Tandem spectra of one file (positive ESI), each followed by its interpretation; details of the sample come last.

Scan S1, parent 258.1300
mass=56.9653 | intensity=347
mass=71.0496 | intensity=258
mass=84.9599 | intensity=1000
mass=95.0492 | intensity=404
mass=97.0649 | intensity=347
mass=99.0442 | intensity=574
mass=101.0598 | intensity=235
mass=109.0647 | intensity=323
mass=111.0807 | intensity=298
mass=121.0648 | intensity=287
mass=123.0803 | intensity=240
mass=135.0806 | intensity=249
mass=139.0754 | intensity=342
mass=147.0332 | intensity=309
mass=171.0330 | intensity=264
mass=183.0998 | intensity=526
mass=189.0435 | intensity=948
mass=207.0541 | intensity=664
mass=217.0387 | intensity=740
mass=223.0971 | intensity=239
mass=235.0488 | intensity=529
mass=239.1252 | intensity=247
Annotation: Fragments with one fitting formula: 101.0598 C5H9O2+, 71.0496 C4H7O+. RT = 91 s

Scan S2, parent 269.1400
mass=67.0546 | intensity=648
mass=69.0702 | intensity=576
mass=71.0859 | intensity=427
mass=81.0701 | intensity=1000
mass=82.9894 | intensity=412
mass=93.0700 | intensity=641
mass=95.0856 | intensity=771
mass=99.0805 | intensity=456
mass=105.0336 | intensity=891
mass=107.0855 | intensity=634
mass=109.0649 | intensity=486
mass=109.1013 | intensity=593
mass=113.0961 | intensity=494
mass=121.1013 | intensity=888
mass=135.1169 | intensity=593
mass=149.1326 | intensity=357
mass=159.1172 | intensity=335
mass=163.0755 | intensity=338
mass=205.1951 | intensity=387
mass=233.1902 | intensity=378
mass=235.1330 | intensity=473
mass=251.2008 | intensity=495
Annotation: Ranked ion formulas (unconfirmed): C15H17N4O+ (78% of fragment height). Fragments with one fitting formula: 159.1172 C12H15+, 149.1326 C11H17+, 135.1169 C10H15+, 121.1013 C9H13+, 113.0961 C7H13O+, 109.1013 C8H13+, 109.0649 C7H9O+, 107.0855 C8H11+, 99.0805 C6H11O+, 95.0856 C7H11+, 93.0700 C7H9+, 81.0701 C6H9+, 71.0859 C5H11+, 69.0702 C5H9+, 67.0546 C5H7+. RT = 207 s

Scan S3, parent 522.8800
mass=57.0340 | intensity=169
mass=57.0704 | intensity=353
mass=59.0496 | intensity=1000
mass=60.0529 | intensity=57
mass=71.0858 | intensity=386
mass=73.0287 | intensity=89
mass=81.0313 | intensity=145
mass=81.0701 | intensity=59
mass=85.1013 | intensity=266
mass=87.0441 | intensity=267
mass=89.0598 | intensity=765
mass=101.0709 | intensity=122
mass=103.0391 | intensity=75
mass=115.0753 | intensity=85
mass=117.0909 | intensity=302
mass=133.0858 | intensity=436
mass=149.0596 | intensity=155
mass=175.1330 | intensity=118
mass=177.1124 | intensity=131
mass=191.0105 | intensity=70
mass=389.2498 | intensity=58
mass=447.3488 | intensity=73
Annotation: Fragments with one fitting formula: 103.0391 C4H7O3+, 101.0709 C4H9N2O+, 89.0598 C4H9O2+, 87.0441 C4H7O2+, 85.1013 C6H13+, 81.0701 C6H9+, 73.0287 C3H5O2+, 71.0858 C5H11+, 59.0496 C3H7O+, 57.0704 C4H9+, 57.0340 C3H5O+. Possible markers: 89.0598 (polyethylene glycol unit). RT = 287 s

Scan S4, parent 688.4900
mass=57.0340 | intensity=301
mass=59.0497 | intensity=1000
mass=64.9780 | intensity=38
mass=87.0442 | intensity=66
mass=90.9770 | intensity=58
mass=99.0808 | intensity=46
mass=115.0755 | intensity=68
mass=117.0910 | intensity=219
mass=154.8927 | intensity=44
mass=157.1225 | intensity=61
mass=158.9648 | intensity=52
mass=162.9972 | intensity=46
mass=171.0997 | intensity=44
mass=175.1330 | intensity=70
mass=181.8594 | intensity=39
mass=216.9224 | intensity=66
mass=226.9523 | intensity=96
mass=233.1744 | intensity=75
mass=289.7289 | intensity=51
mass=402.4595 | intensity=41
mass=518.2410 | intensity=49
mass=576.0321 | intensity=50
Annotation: Ranked ion formulas (unconfirmed): C39H66N3O7+ (62% of fragment height). Fragments with one fitting formula: 157.1225 C9H17O2+, 117.0910 C6H13O2+, 115.0755 C6H11O2+, 87.0442 C4H7O2+, 59.0497 C3H7O+, 57.0340 C3H5O+. RT = 438 s

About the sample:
Species: Homo sapiens
Instrument: Q Exactive
Time: day 6
Material: oral cavity swab
Method: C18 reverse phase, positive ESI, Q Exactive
Extract: ethanol-water (9:1)
Tags: SEED, untargeted metabolomics, fecal
Repository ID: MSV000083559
